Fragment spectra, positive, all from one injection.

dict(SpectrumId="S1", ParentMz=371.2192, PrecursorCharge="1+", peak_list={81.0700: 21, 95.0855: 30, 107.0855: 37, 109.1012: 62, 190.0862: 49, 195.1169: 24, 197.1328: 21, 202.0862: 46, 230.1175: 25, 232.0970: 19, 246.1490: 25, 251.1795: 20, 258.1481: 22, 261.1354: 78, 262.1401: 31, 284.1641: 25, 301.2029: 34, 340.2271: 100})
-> The ion is C21H32NaO4+. Another ion of the same compound would help confirm this. RT = 236 s

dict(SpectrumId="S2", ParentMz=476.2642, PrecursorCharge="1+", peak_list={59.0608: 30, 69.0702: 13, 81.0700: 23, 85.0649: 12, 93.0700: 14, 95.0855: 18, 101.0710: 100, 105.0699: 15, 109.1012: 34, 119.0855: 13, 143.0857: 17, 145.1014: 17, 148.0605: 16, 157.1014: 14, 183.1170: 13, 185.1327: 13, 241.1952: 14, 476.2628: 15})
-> Best ion formula, uncertain: C26H38NO7+. Another ion of the same compound would help confirm this. (p = 0.51). RT = 246 s.
Peak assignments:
476.2628 = precursor
241.1952 = C18H25+
185.1327 = C14H17+
183.1170 = C14H15+
157.1014 = C12H13+
148.0605 = C5H10NO4+
143.0857 = C11H11+
119.0855 = C9H11+
109.1012 = C8H13+
105.0699 = C8H9+
95.0855 = C7H11+
93.0700 = C7H9+
85.0649 = C5H9O+
81.0700 = C6H9+
69.0702 = C5H9+

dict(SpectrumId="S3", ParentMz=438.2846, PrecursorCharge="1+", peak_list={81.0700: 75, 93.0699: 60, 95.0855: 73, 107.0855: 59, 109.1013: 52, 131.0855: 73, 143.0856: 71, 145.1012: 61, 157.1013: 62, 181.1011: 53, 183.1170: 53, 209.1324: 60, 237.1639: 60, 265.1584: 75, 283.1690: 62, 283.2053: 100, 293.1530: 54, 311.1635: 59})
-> Ion C24H40NO6+, likely [M+NH4]+ of C24H36O6; structure open. (p = 0.97). RT = 239 s.
Peak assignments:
237.1639 = C18H21+
209.1324 = C16H17+
183.1170 = C14H15+
181.1011 = C14H13+
157.1013 = C12H13+
143.0856 = C11H11+
109.1013 = C8H13+
107.0855 = C8H11+
95.0855 = C7H11+
93.0699 = C7H9+
81.0700 = C6H9+

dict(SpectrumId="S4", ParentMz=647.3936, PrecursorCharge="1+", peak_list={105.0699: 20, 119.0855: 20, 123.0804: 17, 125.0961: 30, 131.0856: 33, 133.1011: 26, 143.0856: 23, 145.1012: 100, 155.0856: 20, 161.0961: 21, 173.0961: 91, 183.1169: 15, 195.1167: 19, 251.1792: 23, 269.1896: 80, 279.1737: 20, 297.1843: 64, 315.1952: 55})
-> Tentative formulas, best first: C40H55O7+ (100% of fragment height). The first would be C40H54O7 as [M+H]+. If C40H55O7+: fragments: 315.1952 C20H27O3+, 297.1843 C20H25O2+, 279.1737 C20H23O+, 269.1896 C19H25O+, 251.1792 C19H23+, 195.1167 C15H15+, 183.1169 C14H15+, 173.0961 C12H13O+, 161.0961 C11H13O+, 155.0856 C12H11+, 143.0856 C11H11+, 133.1011 C10H13+, 125.0961 C8H13O+, 123.0804 C8H11O+, 119.0855 C9H11+, 105.0699 C8H9+. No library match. RT = 231 s

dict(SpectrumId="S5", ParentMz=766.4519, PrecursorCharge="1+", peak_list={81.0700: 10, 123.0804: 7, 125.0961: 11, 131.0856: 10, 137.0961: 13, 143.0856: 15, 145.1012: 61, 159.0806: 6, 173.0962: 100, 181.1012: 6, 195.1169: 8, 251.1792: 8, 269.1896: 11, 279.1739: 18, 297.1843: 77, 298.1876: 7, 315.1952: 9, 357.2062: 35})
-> Ion C44H64NO10+, likely [2M+NH4]+ of C22H30O5; structure open. Another ion of the same compound would help confirm this. (p = 0.80). RT = 248 s.
Peak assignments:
357.2062 = C22H29O4+
315.1952 = C20H27O3+
297.1843 = C20H25O2+
279.1739 = C20H23O+
269.1896 = C19H25O+
251.1792 = C19H23+
195.1169 = C15H15+
181.1012 = C14H13+
173.0962 = C12H13O+
159.0806 = C11H11O+
143.0856 = C11H11+
137.0961 = C9H13O+
125.0961 = C8H13O+
123.0804 = C8H11O+
81.0700 = C6H9+

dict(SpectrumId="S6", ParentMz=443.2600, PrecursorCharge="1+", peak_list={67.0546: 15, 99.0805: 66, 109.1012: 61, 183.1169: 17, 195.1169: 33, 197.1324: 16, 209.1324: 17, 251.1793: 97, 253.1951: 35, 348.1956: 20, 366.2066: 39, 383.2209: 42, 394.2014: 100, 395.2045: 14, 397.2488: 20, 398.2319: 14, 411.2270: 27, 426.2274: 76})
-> Low-mass fragments fit 109.1012 C8H13+, 99.0805 C6H11O+, 67.0546 C5H7+. No confident formula. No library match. RT = 242 s

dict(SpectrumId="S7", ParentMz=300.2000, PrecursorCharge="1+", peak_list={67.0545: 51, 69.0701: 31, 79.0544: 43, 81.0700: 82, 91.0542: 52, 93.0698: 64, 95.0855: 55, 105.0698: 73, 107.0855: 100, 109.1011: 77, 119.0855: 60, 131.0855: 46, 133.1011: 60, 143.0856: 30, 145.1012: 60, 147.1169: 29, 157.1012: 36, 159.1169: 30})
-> Best ion formula, uncertain: C12H30NO7+. This scan alone may not settle the call. (p = 0.76). RT = 230 s.
Peak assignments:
157.1012 = C12H13+
147.1169 = C11H15+
143.0856 = C11H11+
133.1011 = C10H13+
119.0855 = C9H11+
109.1011 = C8H13+
107.0855 = C8H11+
105.0698 = C8H9+
95.0855 = C7H11+
93.0698 = C7H9+
91.0542 = C7H7+
81.0700 = C6H9+
79.0544 = C6H7+
69.0701 = C5H9+
67.0545 = C5H7+
Candidates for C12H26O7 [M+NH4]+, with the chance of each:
18% Hexaethylene glycol, OCCOCCOCCOCCOCCOCCO
82% none of these

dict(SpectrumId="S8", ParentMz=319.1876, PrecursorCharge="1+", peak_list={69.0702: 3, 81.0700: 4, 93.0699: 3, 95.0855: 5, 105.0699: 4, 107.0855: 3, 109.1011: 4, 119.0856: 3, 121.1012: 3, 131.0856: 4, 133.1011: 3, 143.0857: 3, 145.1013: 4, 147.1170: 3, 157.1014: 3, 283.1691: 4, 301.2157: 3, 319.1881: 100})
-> Best ion formula, uncertain: C17H28NaO4+. (p = 0.67). RT = 225 s.
Peak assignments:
319.1881 = precursor
157.1014 = C12H13+
147.1170 = C11H15+
143.0857 = C11H11+
133.1011 = C10H13+
121.1012 = C9H13+
119.0856 = C9H11+
109.1011 = C8H13+
107.0855 = C8H11+
105.0699 = C8H9+
95.0855 = C7H11+
93.0699 = C7H9+
81.0700 = C6H9+
69.0702 = C5H9+

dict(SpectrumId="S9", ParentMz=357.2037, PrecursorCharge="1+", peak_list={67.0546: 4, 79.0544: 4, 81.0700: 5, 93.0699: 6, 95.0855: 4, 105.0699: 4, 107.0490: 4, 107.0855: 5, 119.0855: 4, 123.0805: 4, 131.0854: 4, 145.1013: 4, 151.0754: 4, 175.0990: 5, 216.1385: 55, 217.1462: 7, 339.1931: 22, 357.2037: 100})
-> Neutral losses: H2O to 339.1931. Low-mass fragments fit 123.0805 C8H11O+, 119.0855 C9H11+, 107.0855 C8H11+, 107.0490 C7H7O+, 105.0699 C8H9+, 95.0855 C7H11+, 93.0699 C7H9+, 81.0700 C6H9+, 79.0544 C6H7+, 67.0546 C5H7+. No confident formula. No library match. RT = 223 s

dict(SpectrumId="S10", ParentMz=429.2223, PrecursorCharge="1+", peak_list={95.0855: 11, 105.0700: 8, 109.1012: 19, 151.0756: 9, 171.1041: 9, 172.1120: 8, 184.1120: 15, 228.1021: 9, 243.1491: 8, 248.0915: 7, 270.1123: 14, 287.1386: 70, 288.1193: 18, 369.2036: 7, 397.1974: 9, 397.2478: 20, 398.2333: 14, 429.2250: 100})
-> Best ion formula, uncertain: C23H34NaO6+. Another ion of the same compound would help confirm this. RT = 245 s

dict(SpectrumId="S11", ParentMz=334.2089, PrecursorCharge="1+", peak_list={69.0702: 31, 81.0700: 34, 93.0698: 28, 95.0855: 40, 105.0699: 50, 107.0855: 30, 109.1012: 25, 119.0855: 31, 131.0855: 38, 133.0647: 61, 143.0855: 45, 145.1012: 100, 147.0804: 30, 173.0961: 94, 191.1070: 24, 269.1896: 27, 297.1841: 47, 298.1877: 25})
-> Best ion formula, uncertain: C20H29O4+. The selected precursor is its M+1 isotope peak. (p = 0.90). RT = 243 s

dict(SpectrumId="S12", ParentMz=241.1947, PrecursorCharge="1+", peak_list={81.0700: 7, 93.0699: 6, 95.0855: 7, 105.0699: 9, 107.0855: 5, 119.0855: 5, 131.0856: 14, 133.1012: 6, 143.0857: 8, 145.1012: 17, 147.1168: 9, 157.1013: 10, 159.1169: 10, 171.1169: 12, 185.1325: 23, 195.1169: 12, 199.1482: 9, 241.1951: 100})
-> Ion C18H25+, likely [M+H-2H2O]+ of C18H28O2; structure open. (p = 0.80). RT = 246 s.
Peak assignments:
241.1951 = precursor
199.1482 = C15H19+ (C3H6 lost)
185.1325 = C14H17+ (C4H8 lost)
171.1169 = C13H15+ (C5H10 lost)
159.1169 = C12H15+ (C6H10 lost)
157.1013 = C12H13+ (C6H12 lost)
147.1168 = C11H15+ (C7H10 lost)
143.0857 = C11H11+ (C7H14 lost)
133.1012 = C10H13+
119.0855 = C9H11+
107.0855 = C8H11+
105.0699 = C8H9+
95.0855 = C7H11+
93.0699 = C7H9+
81.0700 = C6H9+
Candidates, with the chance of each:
26% 19 norandrosterone, CC12CCC3C4CCC(O)CC4CCC3C1CCC2=O as [M+H-2H2O]+
8% CC1=C2CCC3C4=C(CCC3C2CC1)CC(O)CC4 as [M+H-H2O]+
3% CC12CCC3C4=C(CCCC4)CCC3C1CCC2=O as [M+H-H2O]+
63% none of these

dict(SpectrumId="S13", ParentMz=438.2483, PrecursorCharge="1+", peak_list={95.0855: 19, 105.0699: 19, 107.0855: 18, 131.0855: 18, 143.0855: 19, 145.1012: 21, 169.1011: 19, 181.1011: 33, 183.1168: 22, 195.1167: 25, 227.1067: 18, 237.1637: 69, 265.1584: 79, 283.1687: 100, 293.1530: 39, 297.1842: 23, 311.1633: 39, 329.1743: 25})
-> Ion C23H36NO7+, likely [M+NH4]+ of C23H32O7; structure open. (p = 1.00). RT = 228 s.
Peak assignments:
329.1743 = C20H25O4+
311.1633 = C20H23O3+
297.1842 = C20H25O2+
293.1530 = C20H21O2+
237.1637 = C18H21+
227.1067 = C15H15O2+
195.1167 = C15H15+
183.1168 = C14H15+
181.1011 = C14H13+
169.1011 = C13H13+
143.0855 = C11H11+
107.0855 = C8H11+
105.0699 = C8H9+
95.0855 = C7H11+

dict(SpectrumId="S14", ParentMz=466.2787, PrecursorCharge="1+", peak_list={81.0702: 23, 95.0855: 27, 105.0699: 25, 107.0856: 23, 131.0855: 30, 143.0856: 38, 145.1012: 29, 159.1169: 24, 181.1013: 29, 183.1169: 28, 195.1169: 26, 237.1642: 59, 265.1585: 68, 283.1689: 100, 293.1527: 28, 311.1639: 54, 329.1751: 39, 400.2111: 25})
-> Best ion formula, uncertain: C25H40NO7+. (p = 0.59). RT = 228 s.
Peak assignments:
400.2111 = C23H30NO5+ (C2H10O2 lost)
237.1642 = C18H21+
195.1169 = C15H15+
183.1169 = C14H15+
181.1013 = C14H13+
159.1169 = C12H15+
143.0856 = C11H11+
107.0856 = C8H11+
105.0699 = C8H9+
95.0855 = C7H11+
81.0702 = C6H9+

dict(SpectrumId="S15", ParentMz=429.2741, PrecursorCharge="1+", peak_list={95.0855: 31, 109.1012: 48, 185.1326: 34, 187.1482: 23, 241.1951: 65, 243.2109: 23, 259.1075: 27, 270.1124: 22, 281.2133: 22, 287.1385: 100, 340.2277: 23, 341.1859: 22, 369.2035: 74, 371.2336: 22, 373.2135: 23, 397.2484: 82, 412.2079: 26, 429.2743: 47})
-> Best ion formula, uncertain: C25H37N2O4+. (p = 0.56). RT = 240 s.
Peak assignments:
429.2743 = precursor
397.2484 = C24H33N2O3+ (CH4O lost)
373.2135 = C21H29N2O4+ (C4H8 lost)
371.2336 = C22H31N2O3+ (C3H6O lost)
341.1859 = C20H25N2O3+ (C5H12O lost)
340.2277 = C22H30NO2+ (C3H7NO2 lost)
287.1385 = C16H19N2O3+
281.2133 = C20H27N+•
270.1124 = C16H16NO3+
259.1075 = C14H15N2O3+
243.2109 = C18H27+
241.1951 = C18H25+
187.1482 = C14H19+
185.1326 = C14H17+
109.1012 = C8H13+
95.0855 = C7H11+

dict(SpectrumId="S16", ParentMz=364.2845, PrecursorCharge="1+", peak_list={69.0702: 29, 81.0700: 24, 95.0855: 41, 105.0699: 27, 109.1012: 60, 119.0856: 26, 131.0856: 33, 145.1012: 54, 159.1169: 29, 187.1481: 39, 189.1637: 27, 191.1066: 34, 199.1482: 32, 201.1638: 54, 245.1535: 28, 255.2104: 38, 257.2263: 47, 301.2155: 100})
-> Best ion formula, uncertain: C22H38NO3+. (p = 0.83). RT = 233 s.
Peak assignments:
301.2155 = C20H29O2+ (C2H9NO lost)
257.2263 = C19H29+
255.2104 = C19H27+
201.1638 = C15H21+
199.1482 = C15H19+
191.1066 = C12H15O2+
189.1637 = C14H21+
187.1481 = C14H19+
159.1169 = C12H15+
119.0856 = C9H11+
109.1012 = C8H13+
105.0699 = C8H9+
95.0855 = C7H11+
81.0700 = C6H9+
69.0702 = C5H9+

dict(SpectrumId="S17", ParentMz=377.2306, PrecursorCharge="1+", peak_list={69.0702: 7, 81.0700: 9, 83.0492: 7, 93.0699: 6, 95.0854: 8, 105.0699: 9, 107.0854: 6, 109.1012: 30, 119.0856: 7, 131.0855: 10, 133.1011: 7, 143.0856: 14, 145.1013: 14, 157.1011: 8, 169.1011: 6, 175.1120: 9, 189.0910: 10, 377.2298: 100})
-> Low-mass fragments fit 169.1011 C13H13+, 157.1011 C12H13+, 143.0856 C11H11+, 133.1011 C10H13+, 119.0856 C9H11+, 109.1012 C8H13+, 107.0854 C8H11+, 105.0699 C8H9+, 95.0854 C7H11+, 93.0699 C7H9+, 83.0492 C5H7O+, 81.0700 C6H9+, 69.0702 C5H9+. No confident formula. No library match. RT = 224 s

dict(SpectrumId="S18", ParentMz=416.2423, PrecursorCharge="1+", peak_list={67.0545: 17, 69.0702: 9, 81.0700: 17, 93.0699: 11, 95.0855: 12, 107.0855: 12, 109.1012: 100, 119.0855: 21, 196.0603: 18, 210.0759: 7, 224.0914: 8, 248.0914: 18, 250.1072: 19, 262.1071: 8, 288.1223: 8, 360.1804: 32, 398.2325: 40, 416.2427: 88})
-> Best ion formula, uncertain: C24H34NO5+. This scan alone may not settle the call. (p = 0.71). RT = 234 s.
Peak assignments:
416.2427 = precursor
398.2325 = C24H32NO4+ (H2O lost)
360.1804 = C20H26NO5+ (C4H8 lost)
288.1223 = C16H18NO4+
262.1071 = C14H16NO4+
250.1072 = C13H16NO4+
248.0914 = C13H14NO4+
224.0914 = C11H14NO4+
210.0759 = C10H12NO4+
196.0603 = C9H10NO4+
119.0855 = C9H11+
109.1012 = C8H13+
107.0855 = C8H11+
95.0855 = C7H11+
93.0699 = C7H9+
81.0700 = C6H9+
69.0702 = C5H9+
67.0545 = C5H7+

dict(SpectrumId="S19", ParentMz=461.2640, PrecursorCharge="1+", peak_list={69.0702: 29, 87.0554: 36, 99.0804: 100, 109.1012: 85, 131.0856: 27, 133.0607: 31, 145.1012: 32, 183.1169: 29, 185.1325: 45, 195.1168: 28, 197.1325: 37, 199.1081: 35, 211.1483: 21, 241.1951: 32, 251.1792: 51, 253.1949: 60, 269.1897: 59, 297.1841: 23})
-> Best ion formula, uncertain: C25H37N2O6+. (p = 0.53). RT = 238 s.
Peak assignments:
297.1841 = C20H25O2+
269.1897 = C19H25O+
253.1949 = C19H25+
251.1792 = C19H23+
241.1951 = C18H25+
211.1483 = C16H19+
199.1081 = C9H15N2O3+
197.1325 = C15H17+
195.1168 = C15H15+
185.1325 = C14H17+
183.1169 = C14H15+
133.0607 = C4H9N2O3+
109.1012 = C8H13+
99.0804 = C6H11O+
87.0554 = C3H7N2O+
69.0702 = C5H9+

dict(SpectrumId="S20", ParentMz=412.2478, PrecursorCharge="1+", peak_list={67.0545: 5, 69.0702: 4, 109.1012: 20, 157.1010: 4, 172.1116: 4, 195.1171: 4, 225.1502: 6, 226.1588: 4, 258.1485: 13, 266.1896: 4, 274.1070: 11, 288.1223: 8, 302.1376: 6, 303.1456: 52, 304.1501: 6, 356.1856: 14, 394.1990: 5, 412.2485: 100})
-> Best ion formula, uncertain: C25H34NO4+. Another ion of the same compound would help confirm this. (p = 0.72). RT = 231 s.
Peak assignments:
412.2485 = precursor
356.1856 = C21H26NO4+ (C4H8 lost)
303.1456 = C17H21NO4+•
302.1376 = C17H20NO4+
288.1223 = C16H18NO4+
274.1070 = C15H16NO4+
266.1896 = C19H24N+
258.1485 = C16H20NO2+
226.1588 = C16H20N+
195.1171 = C15H15+
172.1116 = C12H14N+
157.1010 = C12H13+
109.1012 = C8H13+
69.0702 = C5H9+
67.0545 = C5H7+

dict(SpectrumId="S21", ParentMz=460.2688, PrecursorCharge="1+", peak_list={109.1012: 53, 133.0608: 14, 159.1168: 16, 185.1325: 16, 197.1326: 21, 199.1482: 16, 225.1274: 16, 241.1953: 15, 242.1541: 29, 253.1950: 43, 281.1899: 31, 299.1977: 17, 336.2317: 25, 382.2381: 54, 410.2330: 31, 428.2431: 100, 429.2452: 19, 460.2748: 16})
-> Ion C26H38NO6+, likely [M+H]+ of C26H37NO6; structure open. (p = 0.85). RT = 224 s.
Peak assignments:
460.2748 = precursor
428.2431 = C25H34NO5+ (CH4O lost)
410.2330 = C25H32NO4+ (CH6O2 lost)
382.2381 = C24H32NO3+ (C2H6O3 lost)
336.2317 = C23H30NO+
281.1899 = C20H25O+
253.1950 = C19H25+
242.1541 = C16H20NO+
241.1953 = C18H25+
225.1274 = C16H17O+
199.1482 = C15H19+
197.1326 = C15H17+
185.1325 = C14H17+
159.1168 = C12H15+
109.1012 = C8H13+

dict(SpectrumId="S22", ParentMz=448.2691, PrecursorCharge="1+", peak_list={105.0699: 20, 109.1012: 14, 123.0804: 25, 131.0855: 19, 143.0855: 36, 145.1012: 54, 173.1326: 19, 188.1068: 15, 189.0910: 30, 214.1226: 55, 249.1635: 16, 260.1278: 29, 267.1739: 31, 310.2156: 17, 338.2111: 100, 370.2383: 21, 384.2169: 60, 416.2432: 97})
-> Ion C25H38NO6+, likely [M+H]+ of C25H37NO6; structure open. (p = 0.83). RT = 235 s.
Peak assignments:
416.2432 = C24H34NO5+ (CH4O lost)
384.2169 = C23H30NO4+ (C2H8O2 lost)
370.2383 = C23H32NO3+ (C2H6O3 lost)
338.2111 = C22H28NO2+
310.2156 = C21H28NO+
267.1739 = C19H23O+
260.1278 = C15H18NO3+
214.1226 = C14H16NO+
189.0910 = C12H13O2+
188.1068 = C12H14NO+
173.1326 = C13H17+
143.0855 = C11H11+
123.0804 = C8H11O+
109.1012 = C8H13+
105.0699 = C8H9+

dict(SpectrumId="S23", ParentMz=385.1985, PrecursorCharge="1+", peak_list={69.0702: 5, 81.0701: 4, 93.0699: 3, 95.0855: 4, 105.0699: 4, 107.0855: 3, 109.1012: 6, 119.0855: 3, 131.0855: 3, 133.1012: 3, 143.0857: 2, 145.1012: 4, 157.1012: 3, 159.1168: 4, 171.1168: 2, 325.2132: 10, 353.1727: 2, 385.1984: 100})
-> Ion C21H30NaO5+, likely [M+Na]+ of C21H30O5; structure open. (p = 0.83). RT = 241 s.
Peak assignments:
385.1984 = precursor
353.1727 = C20H26NaO4+ (CH4O lost)
171.1168 = C13H15+
159.1168 = C12H15+
157.1012 = C12H13+
143.0857 = C11H11+
133.1012 = C10H13+
119.0855 = C9H11+
109.1012 = C8H13+
107.0855 = C8H11+
105.0699 = C8H9+
95.0855 = C7H11+
93.0699 = C7H9+
81.0701 = C6H9+
69.0702 = C5H9+

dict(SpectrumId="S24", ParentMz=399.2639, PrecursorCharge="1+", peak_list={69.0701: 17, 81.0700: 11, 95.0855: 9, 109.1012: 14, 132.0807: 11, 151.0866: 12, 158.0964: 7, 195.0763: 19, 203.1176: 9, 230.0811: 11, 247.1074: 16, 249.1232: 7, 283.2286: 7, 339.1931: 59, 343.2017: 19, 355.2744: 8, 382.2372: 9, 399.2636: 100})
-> The ion is C24H35N2O3+. Another ion of the same compound would help confirm this. (p = 0.95). RT = 226 s.
Peak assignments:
399.2636 = precursor
382.2372 = C24H32NO3+ (NH3 lost)
355.2744 = C23H35N2O+ (CO2 lost)
343.2017 = C20H27N2O3+ (C4H8 lost)
283.2286 = C20H29N+•
249.1232 = C13H17N2O3+
247.1074 = C13H15N2O3+
230.0811 = C13H12NO3+
203.1176 = C12H15N2O+
195.0763 = C9H11N2O3+
158.0964 = C11H12N+
151.0866 = C8H11N2O+
132.0807 = C9H10N+
109.1012 = C8H13+
95.0855 = C7H11+
81.0700 = C6H9+
69.0701 = C5H9+

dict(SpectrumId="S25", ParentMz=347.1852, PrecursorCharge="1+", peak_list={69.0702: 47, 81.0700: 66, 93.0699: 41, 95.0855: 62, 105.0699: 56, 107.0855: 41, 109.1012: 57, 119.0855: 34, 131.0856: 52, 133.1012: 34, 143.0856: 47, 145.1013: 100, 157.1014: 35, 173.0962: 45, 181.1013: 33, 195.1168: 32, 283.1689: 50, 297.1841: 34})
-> Best ion formula, uncertain: C20H27O5+. (p = 0.65). RT = 245 s.
Peak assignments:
283.1689 = C19H23O2+ (CH2O2 + H2O lost)
195.1168 = C15H15+
181.1013 = C14H13+
173.0962 = C12H13O+
157.1014 = C12H13+
143.0856 = C11H11+
133.1012 = C10H13+
119.0855 = C9H11+
109.1012 = C8H13+
107.0855 = C8H11+
105.0699 = C8H9+
95.0855 = C7H11+
93.0699 = C7H9+
81.0700 = C6H9+
69.0702 = C5H9+

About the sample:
Source given for the study: environmental samples
MS platform: Q Exactive
Preparation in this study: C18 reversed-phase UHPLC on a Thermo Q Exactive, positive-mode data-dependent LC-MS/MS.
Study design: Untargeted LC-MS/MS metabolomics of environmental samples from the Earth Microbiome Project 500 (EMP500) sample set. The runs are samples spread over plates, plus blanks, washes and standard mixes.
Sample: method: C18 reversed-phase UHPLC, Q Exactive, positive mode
Dataset: EMP 500 Metabolomics
